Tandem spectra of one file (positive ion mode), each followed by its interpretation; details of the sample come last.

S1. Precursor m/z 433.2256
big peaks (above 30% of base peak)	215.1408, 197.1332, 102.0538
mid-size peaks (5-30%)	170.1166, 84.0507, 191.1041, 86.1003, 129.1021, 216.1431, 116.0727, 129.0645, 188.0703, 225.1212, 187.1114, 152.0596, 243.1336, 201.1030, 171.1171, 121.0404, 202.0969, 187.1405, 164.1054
Tentative composition C18H33N4O8+. Eluted at 147 s.
Peak assignments: m/z 243.1336 C11H19N2O4+; m/z 201.1030 C12H13N2O+; m/z 197.1332 C15H17+; m/z 191.1041 C7H15N2O4+; m/z 188.0703 C11H10NO2+; m/z 187.1114 C13H15O+; m/z 129.1021 C6H13N2O+; m/z 121.0404 C6H5N2O+

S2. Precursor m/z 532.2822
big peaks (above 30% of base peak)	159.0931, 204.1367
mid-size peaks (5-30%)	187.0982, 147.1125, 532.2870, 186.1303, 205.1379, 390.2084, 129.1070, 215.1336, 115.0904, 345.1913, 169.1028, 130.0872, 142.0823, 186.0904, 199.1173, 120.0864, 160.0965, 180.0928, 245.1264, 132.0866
Tentative composition C25H38N7O6+. A better scan would help confirm this. Eluted at 152 s.

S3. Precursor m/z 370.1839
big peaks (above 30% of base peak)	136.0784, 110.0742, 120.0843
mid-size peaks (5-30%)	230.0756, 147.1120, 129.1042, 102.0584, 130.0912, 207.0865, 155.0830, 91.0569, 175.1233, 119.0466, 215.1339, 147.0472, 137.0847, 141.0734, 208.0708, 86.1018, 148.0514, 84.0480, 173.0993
No confident formula. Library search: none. Eluted at 153 s.

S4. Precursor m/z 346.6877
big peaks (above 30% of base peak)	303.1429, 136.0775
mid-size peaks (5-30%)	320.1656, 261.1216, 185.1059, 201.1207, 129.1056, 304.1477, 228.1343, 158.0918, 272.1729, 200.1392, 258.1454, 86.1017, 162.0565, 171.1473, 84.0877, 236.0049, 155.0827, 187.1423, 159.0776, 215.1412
No confident formula. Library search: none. Eluted at 169 s.

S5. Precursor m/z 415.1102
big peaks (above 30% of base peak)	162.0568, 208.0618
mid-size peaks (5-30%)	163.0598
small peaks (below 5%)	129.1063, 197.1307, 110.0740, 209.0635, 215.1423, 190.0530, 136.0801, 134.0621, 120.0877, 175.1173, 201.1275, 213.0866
The ion is C20H19N2O8+. This ion alone may not settle the call. Much of the strong signal is not assigned to this ion. Eluted at 170 s.

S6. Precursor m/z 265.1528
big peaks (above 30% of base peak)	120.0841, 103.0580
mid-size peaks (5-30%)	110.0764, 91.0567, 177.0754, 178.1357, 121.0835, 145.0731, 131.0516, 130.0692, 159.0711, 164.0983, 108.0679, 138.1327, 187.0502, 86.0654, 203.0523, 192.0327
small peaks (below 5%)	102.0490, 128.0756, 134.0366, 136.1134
C14H21N2O3+; most likely C14H20N2O3 as [M+H]+. No structure assigned. Much of the strong signal is not assigned to this ion. Eluted at 174 s.

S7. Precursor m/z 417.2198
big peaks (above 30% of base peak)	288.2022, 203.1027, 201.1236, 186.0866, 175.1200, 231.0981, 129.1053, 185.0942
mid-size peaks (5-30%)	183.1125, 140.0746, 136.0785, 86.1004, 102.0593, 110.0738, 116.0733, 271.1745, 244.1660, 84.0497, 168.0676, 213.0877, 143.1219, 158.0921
By mass alone: 158.0921 C6H12N3O2+. No confident formula. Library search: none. Eluted at 175 s.

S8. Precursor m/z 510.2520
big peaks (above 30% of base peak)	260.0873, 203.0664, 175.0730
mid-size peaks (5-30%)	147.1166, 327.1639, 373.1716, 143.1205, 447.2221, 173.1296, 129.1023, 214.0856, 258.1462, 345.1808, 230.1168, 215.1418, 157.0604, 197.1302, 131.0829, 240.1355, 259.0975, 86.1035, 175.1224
By mass alone: 157.0604 C6H9N2O3+, 147.1166 C11H15+. No confident formula. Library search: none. Eluted at 180 s.

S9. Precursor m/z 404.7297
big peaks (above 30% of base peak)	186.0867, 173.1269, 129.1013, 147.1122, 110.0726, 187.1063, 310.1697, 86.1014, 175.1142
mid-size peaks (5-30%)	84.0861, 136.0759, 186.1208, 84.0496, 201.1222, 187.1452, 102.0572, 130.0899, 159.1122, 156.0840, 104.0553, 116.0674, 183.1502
No confident formula. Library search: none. Eluted at 180 s.

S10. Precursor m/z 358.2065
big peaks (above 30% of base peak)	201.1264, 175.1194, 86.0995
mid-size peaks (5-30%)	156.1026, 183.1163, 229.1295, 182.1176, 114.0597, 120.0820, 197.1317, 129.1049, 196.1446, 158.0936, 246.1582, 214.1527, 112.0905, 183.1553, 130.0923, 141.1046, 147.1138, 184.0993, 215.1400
By mass alone: 156.1026 C8H14NO2+. No confident formula. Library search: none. Eluted at 182 s.

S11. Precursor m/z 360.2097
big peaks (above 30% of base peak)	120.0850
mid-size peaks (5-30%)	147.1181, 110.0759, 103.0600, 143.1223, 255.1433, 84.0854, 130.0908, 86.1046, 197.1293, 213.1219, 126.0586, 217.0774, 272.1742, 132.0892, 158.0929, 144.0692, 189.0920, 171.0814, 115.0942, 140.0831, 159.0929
The ion is C16H30N3O6+. A better scan would help confirm this. Much of the strong signal is not assigned to this ion. Eluted at 188 s.

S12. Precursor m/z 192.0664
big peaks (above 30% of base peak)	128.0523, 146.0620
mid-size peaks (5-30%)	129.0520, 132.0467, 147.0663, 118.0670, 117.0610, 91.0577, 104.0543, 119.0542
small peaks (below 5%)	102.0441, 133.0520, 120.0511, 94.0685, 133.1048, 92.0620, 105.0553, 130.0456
Losses from the precursor: CH2O2 to 146.0620, C2H4O2 to 132.0467, CH2O2 + H2O to 128.0523. No confident formula. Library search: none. Eluted at 190 s.

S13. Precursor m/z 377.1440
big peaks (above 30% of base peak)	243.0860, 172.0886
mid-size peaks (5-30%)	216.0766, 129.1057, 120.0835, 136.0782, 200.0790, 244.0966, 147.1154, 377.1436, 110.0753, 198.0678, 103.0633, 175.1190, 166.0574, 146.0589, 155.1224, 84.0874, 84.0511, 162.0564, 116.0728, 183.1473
[M+H]+ of C17H20N4O6; best candidate, uncertain: Riboflavin, Cc1cc2nc3c(=O)[nH]c(=O)nc-3n(CC(O)C(O)C(O)CO)c2cc1C. Eluted at 191 s.
Candidates for C17H20N4O6 [M+H]+, with the chance of each: 0.58 Riboflavin, Cc1cc2nc3c(=O)[nH]c(=O)nc-3n(CC(O)C(O)C(O)CO)c2cc1C; 0.06 Cc1ccc2c(nc3c(=O)[nH]c(=O)nc-3n2CC(O)C(O)C(O)CO)c1C; 0.36 something else
Peak assignments: m/z 377.1436 C17H21N4O6+ precursor; m/z 244.0966 C14H14NO3+; m/z 216.0766 C11H10N3O2+; m/z 200.0790 C8H12N2O4+•; m/z 175.1190 C6H15N4O2+; m/z 172.0886 C12H12O+•; m/z 162.0564 C9H8NO2+

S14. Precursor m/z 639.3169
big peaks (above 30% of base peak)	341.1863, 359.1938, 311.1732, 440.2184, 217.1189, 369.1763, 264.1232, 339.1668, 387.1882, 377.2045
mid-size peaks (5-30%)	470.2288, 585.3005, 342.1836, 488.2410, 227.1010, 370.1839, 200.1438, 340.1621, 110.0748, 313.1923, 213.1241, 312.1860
C30H47N4O11+; most likely C30H46N4O11 as [M+H]+. No structure assigned. Eluted at 199 s.
Candidates for C30H46N4O11 [M+H]+, with the chance of each: 0.15 CC(C)CC(NC(=O)C(Cc1ccccc1)NCC(=O)C(O)C(O)C(O)CO)C(=O)NC(C(=O)N1CCCC1C(=O)O)C(C)O (in silico); 0.85 something else
Peak assignments: m/z 585.3005 C28H45N2O11+ (C2H2N2 lost); m/z 488.2410 C25H34N3O7+; m/z 470.2288 C22H34N2O9+•; m/z 377.2045 C15H29N4O7+; m/z 370.1839 C13H28N3O9+; m/z 341.1863 C20H25N2O3+; m/z 340.1621 C13H26NO9+; m/z 313.1923 C19H25N2O2+; m/z 311.1732 C14H23N4O4+; m/z 264.1232 C14H18NO4+; m/z 217.1189 C9H17N2O4+; m/z 213.1241 C10H17N2O3+; m/z 200.1438 C14H18N+

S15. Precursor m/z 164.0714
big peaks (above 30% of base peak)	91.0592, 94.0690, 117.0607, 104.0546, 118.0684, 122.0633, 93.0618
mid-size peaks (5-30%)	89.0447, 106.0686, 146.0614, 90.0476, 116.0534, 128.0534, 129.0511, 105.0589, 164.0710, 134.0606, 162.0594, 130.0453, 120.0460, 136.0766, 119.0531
Losses from the precursor: C2H2O to 122.0633, CH2O2 to 118.0684. By mass alone: 136.0766 C8H10NO+. No confident formula. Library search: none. Eluted at 200 s.

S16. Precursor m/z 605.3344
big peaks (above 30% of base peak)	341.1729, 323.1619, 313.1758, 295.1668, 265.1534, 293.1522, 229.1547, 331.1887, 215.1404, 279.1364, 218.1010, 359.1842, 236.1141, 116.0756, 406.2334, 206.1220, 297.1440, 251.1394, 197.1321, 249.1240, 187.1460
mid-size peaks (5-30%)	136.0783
C27H49N4O11+; most likely C27H48N4O11 as [M+H]+. No structure assigned. Eluted at 203 s.
Peak assignments: m/z 341.1729 C16H25N2O6+; m/z 331.1887 C15H27N2O6+; m/z 323.1619 C16H23N2O5+; m/z 313.1758 C15H25N2O5+; m/z 297.1440 C14H21N2O5+; m/z 295.1668 C15H23N2O4+; m/z 293.1522 C18H19N3O+•; m/z 279.1364 C17H17N3O+•; m/z 251.1394 C13H19N2O3+; m/z 249.1240 C13H17N2O3+; m/z 236.1141 C9H18NO6+; m/z 229.1547 C11H21N2O3+; m/z 215.1404 C10H19N2O3+; m/z 197.1321 C15H17+

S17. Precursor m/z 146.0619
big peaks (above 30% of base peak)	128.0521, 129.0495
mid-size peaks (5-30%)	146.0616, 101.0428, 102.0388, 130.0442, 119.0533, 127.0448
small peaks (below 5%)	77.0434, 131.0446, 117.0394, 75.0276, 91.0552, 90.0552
Tentative composition C6H12NOS+. The call may need more than this one scan. Eluted at 204 s.

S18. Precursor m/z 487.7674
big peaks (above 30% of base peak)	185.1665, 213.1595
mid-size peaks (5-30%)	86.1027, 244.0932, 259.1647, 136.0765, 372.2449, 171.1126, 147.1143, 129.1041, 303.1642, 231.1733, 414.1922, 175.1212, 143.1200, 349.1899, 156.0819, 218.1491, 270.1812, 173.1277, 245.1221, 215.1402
By mass alone: 156.0819 C11H10N+, 136.0765 C8H10NO+. No confident formula. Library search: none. Eluted at 205 s.

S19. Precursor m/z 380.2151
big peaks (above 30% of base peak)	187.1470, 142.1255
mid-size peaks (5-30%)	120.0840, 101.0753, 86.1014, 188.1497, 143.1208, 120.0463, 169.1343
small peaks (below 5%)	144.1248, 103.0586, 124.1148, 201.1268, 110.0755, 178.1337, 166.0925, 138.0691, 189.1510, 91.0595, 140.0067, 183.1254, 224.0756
The ion is C19H30N3O5+. Much of the strong signal is not assigned to this ion. Eluted at 210 s.

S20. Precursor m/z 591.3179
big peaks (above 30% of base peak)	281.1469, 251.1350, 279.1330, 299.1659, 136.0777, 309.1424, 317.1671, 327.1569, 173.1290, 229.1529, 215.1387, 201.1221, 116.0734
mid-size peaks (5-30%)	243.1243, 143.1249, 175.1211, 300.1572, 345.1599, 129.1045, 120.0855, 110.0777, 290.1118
Tentative composition C26H47N4O11+. A better scan would help confirm this. Eluted at 210 s.
Peak assignments: m/z 327.1569 C15H23N2O6+; m/z 309.1424 C10H21N4O7+; m/z 300.1572 C13H22N3O5+; m/z 299.1659 C19H23O3+; m/z 290.1118 C11H18N2O7+•; m/z 281.1469 C9H21N4O6+; m/z 251.1350 C8H19N4O5+; m/z 215.1387 C10H19N2O3+; m/z 173.1290 C8H17N2O2+

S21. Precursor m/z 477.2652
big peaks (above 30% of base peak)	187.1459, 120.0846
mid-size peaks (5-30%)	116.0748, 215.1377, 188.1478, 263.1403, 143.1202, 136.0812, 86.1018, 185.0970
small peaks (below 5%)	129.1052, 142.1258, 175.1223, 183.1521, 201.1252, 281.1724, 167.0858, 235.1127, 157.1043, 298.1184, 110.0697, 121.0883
The ion is C24H37N4O6+. A better scan would help confirm this. Eluted at 222 s.

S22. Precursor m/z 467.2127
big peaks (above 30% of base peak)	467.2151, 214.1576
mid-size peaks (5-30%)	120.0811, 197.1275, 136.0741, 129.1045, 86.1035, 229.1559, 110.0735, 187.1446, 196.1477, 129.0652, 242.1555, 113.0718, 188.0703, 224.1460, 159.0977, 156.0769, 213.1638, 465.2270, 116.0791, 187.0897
By mass alone: 156.0769 C6H10N3O2+, 120.0811 C8H10N+, 113.0718 C5H9N2O+. Possible markers: 120.0811 (phenylalanine immonium). No confident formula. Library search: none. Eluted at 237 s.

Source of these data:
Sample origin: Mus musculus
Mass spectrometer: maXis 4G
Study design: Mice were gavaged with vehicle or bile acids (glycocholic, taurocholic, a mix of novel phenylalanocholic, leucocholic and tyrosocholic acids, and PLT). Feces, blood and gut and liver tissues were sampled to follow bile acid metabolism and distribution.
Preparation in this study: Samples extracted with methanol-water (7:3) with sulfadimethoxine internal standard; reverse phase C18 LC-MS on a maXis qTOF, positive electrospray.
Material: caecum
Extract: methanol-water (7:3)
Treatment: PLT bile acid gavage
Title: Bile acids gavage experiment
MassIVE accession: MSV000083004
